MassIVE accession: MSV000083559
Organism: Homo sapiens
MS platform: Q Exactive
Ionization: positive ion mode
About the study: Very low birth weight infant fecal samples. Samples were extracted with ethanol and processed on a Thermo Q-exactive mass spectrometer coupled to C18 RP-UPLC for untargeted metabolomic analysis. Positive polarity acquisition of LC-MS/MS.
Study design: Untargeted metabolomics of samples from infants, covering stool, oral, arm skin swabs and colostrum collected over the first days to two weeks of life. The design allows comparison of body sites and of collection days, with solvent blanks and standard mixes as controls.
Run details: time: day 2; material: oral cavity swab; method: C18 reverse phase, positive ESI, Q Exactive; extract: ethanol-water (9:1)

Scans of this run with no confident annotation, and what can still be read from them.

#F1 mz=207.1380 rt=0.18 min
105.0336[323][C7H5O+ (loss of C6H14O)] 107.0855[231][C8H11+ (loss of C5H8O2)] 121.1011[173] 133.1009[186][C10H13+ (loss of C3H6O2)] 149.0600[419][C9H9O2+ (loss of C4H10)] 149.0962[1000][C10H13O+ (loss of C3H6O)] 161.0958[173][C11H13O+ (loss of C2H6O)] 189.1281[175][C13H17O+ (loss of H2O)]
190.1072[317] 207.1382[555][C13H19O2+ (precursor)]
Annotation?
Ion C13H19O2+, likely [M+H]+ of C13H18O2; structure open.

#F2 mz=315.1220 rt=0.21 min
105.0335[169][C7H5O+ benzoyl] 149.0599[1000][C9H9O2+ (*CCOC(=O)c1ccccc1)] 150.0632[109]
Which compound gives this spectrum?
Likely Diethylene glycol dibenzoate, O=C(OCCOCCOC(=O)c1ccccc1)c1ccccc1 (C18H18O5, [M+H]+).
Ranked candidates for C18H18O5 [M+H]+: Diethylene glycol dibenzoate, O=C(OCCOCCOC(=O)c1ccccc1)c1ccccc1: 84% | not listed: 16%

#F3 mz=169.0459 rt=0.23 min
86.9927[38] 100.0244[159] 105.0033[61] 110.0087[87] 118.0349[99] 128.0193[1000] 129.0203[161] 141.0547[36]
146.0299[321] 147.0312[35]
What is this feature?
Probably not a sample metabolite as such: magnesium adduct ion, MgC5H9N2O3+.

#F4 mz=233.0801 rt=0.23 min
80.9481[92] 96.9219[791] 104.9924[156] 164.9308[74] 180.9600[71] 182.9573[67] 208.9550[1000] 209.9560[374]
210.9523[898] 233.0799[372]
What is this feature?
Ion formula probably C11H14NaO4+. This ion alone may not settle the call. Some main peaks are unassigned, so the spectrum may be mixed.

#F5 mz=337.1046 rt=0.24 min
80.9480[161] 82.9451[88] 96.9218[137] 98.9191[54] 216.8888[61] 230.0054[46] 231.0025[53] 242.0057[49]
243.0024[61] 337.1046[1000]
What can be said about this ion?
Ion formula probably C18H18NaO5+. This ion alone may not settle the call.

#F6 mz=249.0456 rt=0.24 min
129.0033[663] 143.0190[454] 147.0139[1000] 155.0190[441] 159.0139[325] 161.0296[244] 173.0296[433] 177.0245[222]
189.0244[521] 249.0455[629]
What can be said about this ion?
Neutral losses: C2H4O2 to 189.0244. Tentative formulas, best first: C6H9N4O7+, score 0.17. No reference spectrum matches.

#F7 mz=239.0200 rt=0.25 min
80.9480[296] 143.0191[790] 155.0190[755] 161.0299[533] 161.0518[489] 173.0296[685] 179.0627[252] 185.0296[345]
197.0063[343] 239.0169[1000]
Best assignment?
Probably not a sample metabolite as such: calcium adduct ion, CaC13H11S+.

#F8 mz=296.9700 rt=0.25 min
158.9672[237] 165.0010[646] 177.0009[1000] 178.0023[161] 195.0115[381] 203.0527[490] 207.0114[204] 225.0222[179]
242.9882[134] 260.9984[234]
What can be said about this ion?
Probably not a sample metabolite as such: calcium adduct ion, CaC5H9N2O8S+.

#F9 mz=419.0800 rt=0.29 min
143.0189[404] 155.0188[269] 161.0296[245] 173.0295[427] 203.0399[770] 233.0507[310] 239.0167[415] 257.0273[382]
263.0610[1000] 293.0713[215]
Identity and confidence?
Neutral losses: C6H10O5 to 257.0273, C6H12O6 to 239.0167. No confident formula. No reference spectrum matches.

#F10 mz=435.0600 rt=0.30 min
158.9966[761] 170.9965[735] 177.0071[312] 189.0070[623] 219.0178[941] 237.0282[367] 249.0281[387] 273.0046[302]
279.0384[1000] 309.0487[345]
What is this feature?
Reads as metal adduct ion.

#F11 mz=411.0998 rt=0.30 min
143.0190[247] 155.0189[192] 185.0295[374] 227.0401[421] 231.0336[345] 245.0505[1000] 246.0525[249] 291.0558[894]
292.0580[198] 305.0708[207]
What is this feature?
No confident formula. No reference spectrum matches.

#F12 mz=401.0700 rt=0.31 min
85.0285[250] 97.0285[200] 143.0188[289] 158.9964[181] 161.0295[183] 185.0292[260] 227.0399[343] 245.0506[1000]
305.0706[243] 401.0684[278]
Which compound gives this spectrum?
Fragments with one fitting formula: 85.0285 C4H5O2+. Tentative formulas, best first: C10H18N4O11P+, score 0.17. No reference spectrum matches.

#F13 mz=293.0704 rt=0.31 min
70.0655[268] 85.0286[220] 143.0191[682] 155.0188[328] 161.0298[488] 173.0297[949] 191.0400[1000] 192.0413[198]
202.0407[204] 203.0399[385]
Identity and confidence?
Tentative formulas, best first: C12H13N4O3S+, score 0.52. Top candidate: [M+H]+ of C12H12N4O3S. Assuming C12H13N4O3S+: fragments: 85.0286 C4H5O2+, 70.0655 C4H8N+. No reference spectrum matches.

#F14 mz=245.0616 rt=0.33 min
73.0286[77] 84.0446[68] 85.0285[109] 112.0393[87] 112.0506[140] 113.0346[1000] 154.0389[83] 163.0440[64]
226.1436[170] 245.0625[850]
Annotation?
Ion formula probably C8H14NaO7+. This scan alone may not settle the call.

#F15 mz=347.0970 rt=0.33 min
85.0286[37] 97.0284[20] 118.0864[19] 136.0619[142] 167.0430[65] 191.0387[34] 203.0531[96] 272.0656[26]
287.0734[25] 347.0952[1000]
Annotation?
Ion formula probably C12H20NaO10+. This scan alone may not settle the call.

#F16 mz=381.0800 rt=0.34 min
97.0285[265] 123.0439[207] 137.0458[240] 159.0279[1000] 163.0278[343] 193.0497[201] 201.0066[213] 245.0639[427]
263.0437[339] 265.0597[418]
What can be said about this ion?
Ion formula probably C15H18NaO10+. This scan alone may not settle the call.

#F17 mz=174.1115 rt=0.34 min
56.9653[377] 70.0654[434][C4H8N+ (loss of C4H8O3)] 85.0285[851][C4H5O2+ (loss of C4H11NO)] 87.0441[674][C4H7O2+ (loss of C4H9NO)] 97.0285[323][C5H5O2+ (loss of C3H11NO)] 97.0649[416][C6H9O+ (loss of C2H7NO2)] 98.0601[493][C5H8NO+ (loss of C3H8O2)] 115.0390[365][C5H7O3+ (loss of C3H9N)]
116.0706[1000][C5H10NO2+ (loss of C3H6O)] 128.1070[715][C7H14NO+ (loss of CH2O2)]
Best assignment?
Ion C8H16NO3+, likely [M+H]+ of C8H15NO3; structure open.

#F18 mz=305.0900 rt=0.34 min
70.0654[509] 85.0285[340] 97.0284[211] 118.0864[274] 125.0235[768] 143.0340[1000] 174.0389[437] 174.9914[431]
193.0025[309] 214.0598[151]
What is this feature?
Fragments with one fitting formula: 118.0864 C5H12NO2+, 85.0285 C4H5O2+, 70.0654 C4H8N+. Possible markers: 70.0654 (proline immonium). No confident formula. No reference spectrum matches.

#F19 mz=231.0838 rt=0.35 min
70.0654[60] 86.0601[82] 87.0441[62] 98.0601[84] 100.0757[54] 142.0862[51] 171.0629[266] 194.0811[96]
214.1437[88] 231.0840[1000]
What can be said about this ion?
Neutral losses: C2H4O2 to 171.0629. Fragments with one fitting formula: 87.0441 C4H7O2+, 86.0601 C4H8NO+, 70.0654 C4H8N+. Possible markers: 70.0654 (proline immonium). No confident formula. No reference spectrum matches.

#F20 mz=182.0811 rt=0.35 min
87.0442[844][C4H7O2+ (loss of C5H5NO)] 95.0492[255][C6H7O+ (loss of C3H5NO2)] 96.0444[853][C5H6NO+ (loss of C4H6O2)] 119.0492[201][C8H7O+ (loss of CH5NO2)] 123.0441[567][C7H7O2+ (loss of C2H5NO)] 136.0758[1000][C8H10NO+ (loss of CH2O2)] 147.0441[172][C9H7O2+ (loss of H2O + NH3)] 164.0706[122][C9H10NO2+ (loss of H2O)]
165.0547[412][C9H9O3+ (loss of NH3)] 182.0813[704][C9H12NO3+ (precursor)]
What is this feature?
Tentatively Tyrosine, NC(Cc1ccc(O)cc1)C(=O)O (C9H11NO3, [M+H]+).
Ranked candidates for C9H11NO3 [M+H]+: Tyrosine, NC(Cc1ccc(O)cc1)C(=O)O: 65% | not listed: 35%

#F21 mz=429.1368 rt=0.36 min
85.0284[38][C4H5O2+] 97.0284[40][C5H5O2+] 115.0388[43][C5H7O3+] 132.1024[18] 136.0620[173] 137.0457[38] 185.0423[55][C6H10NaO5+] 205.0473[120][C9H10NaO4+]
267.0838[196][C11H16NaO6+ (loss of C6H10O5)] 429.1373[1000][C17H26NaO11+ (precursor)]
What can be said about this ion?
[M+Na]+ of C17H26O11; a weak lead is COc1cc(C(O)C(O)CO)cc(OC)c1OC1OC(CO)C(O)C(O)C1O or something close to it. Likely class: Organooxygen compounds.
Ranked candidates for C17H26O11 [M+Na]+: COc1cc(C(O)C(O)CO)cc(OC)c1OC1OC(CO)C(O)C(O)C1O: 41% | not listed: 59%

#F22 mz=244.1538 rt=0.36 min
85.0286[126][C4H5O2+ (loss of C8H17NO2)] 99.0441[174][C5H7O2+ (loss of C7H15NO2)] 113.0346[1000] 156.1021[209][C8H14NO2+ (loss of C4H8O2)] 174.1126[270][C8H16NO3+ (loss of C4H6O)] 174.9914[242] 186.1125[156][C9H16NO3+ (loss of C3H6O)] 193.0020[214]
226.1440[262][C12H20NO3+ (loss of H2O)] 244.1543[767][C12H22NO4+ (precursor)]
Identity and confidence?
Ion formula C12H22NO4+; adduct and structure open. This scan alone may not settle the call.

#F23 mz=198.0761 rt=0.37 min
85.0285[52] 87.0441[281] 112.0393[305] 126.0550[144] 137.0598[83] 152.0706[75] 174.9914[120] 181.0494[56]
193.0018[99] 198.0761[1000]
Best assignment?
Probably not a sample metabolite as such: calcium adduct ion, CaC3H16N3O4+.

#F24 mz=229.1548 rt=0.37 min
60.0812[35][C3H10N+ protonated trimethylamine] 70.0654[72][C4H8N+ pyrrolinium (proline/pyrrolidine immonium)] 86.0601[17][C4H8NO+ (loss of C7H13NO2)] 98.0601[21][C5H8NO+ (loss of C6H13NO2)] 114.0662[23] 124.0758[19][C7H10NO+ (loss of C4H11NO2)] 142.0863[147][C7H12NO2+ (loss of C4H9NO)] 184.0604[37]
194.0811[17] 229.1548[1000][C11H21N2O3+ (precursor)]
Identity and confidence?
Likely Tmap, CC(C(=O)N1CCCC1C(=O)[O-])[N+](C)(C)C (C11H21N2O3, [M]+).
Ranked candidates for C11H20N2O3 [M]+: Tmap, CC(C(=O)N1CCCC1C(=O)[O-])[N+](C)(C)C: 77% | not listed: 23%

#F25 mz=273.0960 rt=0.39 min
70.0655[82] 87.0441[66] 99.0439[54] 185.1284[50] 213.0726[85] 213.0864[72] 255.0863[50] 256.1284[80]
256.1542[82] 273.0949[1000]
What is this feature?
Neutral losses: H2O to 255.0863. Fragments with one fitting formula: 87.0441 C4H7O2+, 70.0655 C4H8N+. Possible markers: 70.0655 (proline immonium). No confident formula. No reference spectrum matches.

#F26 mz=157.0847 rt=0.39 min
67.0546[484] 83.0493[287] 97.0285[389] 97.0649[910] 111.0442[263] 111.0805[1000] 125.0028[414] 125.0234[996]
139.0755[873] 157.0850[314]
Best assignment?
Fragments with one fitting formula: 67.0546 C5H7+. No confident formula. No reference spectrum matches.

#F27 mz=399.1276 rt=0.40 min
85.0285[91][C4H5O2+] 97.0285[50][C5H5O2+] 129.0545[51][C6H9O3+] 140.0683[117] 165.0526[75][C7H10NaO3+] 203.0524[49][C6H12NaO6+ (loss of C10H12O4)] 205.0474[152][C9H10NaO4+ (loss of C7H14O6)] 237.0740[95][C10H14NaO5+ (loss of C6H10O5)]
339.1054[131][C14H20NaO8+ (loss of C2H4O2)] 399.1263[1000][C16H24NaO10+ (precursor)]
What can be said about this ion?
Ion C16H24NaO10+, likely [M+Na]+ of C16H24O10; structure open.

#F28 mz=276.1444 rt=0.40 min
85.0286[493][C4H5O2+ (loss of C8H17NO4)] 97.0284[305][C5H5O2+ (loss of C7H17NO4)] 99.0442[241][C5H7O2+ (loss of C7H15NO4)] 118.0864[391][C5H12NO2+ (loss of C7H10O4)] 129.0528[406] 174.9923[292] 193.0025[248] 215.0892[1000]
258.1332[289][C12H20NO5+ (loss of H2O)] 276.1463[396][C12H22NO6+ (precursor)]
What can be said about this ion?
Ion formula probably C12H22NO6+.
Ranked candidates for C12H18O6 [M+NH4]+: C1OC1COC1COC2C(OCC3CO3)COC12: 15% | C#CCOC1C(C(O)CO)OC2OC(C)(C)OC21: 3% | not listed: 82%

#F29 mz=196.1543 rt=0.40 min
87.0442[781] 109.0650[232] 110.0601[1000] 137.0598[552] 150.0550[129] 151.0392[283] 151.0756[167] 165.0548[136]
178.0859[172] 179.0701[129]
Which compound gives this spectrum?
Ion formula C8H22NO4+; adduct and structure open. This scan alone may not settle the call. Some main peaks are unassigned, so the spectrum may be mixed.

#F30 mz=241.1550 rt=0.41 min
58.0656[27][C3H8N+ (loss of C9H13NO3)] 87.0441[66][C4H7O2+ (loss of C8H14N2O)] 99.0442[32][C5H7O2+ (loss of C7H14N2O)] 124.0397[27][C6H6NO2+ (loss of C6H15NO)] 138.0551[45][C7H8NO2+ (loss of C5H13NO)] 181.0490[42] 196.0965[28][C10H14NO3+ (loss of C2H7N)] 222.0743[53]
224.0923[27] 241.1548[1000][C12H21N2O3+ (precursor)]
Which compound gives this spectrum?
Ion formula probably C12H21N2O3+.

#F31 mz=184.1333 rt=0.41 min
87.0441[141][C4H7O2+ (loss of C6H11N)] 95.0491[133][C6H7O+ (loss of C4H11NO)] 98.0601[453][C5H8NO+ (loss of C5H10O)] 99.0441[141][C5H7O2+ (loss of C5H11N)] 113.9637[66] 116.0706[802][C5H10NO2+ (loss of C5H8)] 123.0441[83] 124.0758[76][C7H10NO+ (loss of C3H8O)]
125.0598[120][C7H9O2+ (loss of C3H9N)] 184.1333[1000][C10H18NO2+ (precursor)]
Which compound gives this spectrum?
Ion C10H18NO2+, likely [M+H]+ of C10H17NO2; structure open.

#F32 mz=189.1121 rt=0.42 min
61.0401[183] 83.0493[86][C5H7O+ (loss of C4H10O3)] 93.0700[161][C7H9+ (loss of C2H8O4)] 95.0492[1000][C6H7O+ (loss of C3H10O3)] 109.0648[438][C7H9O+ (loss of C2H8O3)] 111.0805[164][C7H11O+ (loss of C2H6O3)] 135.0805[107] 142.1228[395]
144.1020[140] 153.0912[505][C9H13O2+ (loss of 2 H2O)]
What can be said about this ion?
Ion C9H17O4+, likely [M+H]+ of C9H16O4; structure open.

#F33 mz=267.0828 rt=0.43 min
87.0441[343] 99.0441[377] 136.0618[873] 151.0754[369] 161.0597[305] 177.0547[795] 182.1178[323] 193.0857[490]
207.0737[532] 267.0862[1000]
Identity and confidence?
Fragments with one fitting formula: 87.0441 C4H7O2+. No confident formula. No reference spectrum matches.

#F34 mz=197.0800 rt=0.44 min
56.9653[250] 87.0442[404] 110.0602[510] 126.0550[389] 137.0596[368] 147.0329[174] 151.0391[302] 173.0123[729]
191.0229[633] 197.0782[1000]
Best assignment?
Neutral losses: C2H6O to 151.0391, C2H4O2 to 137.0596. Fragments with one fitting formula: 87.0442 C4H7O2+. No confident formula. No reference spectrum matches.
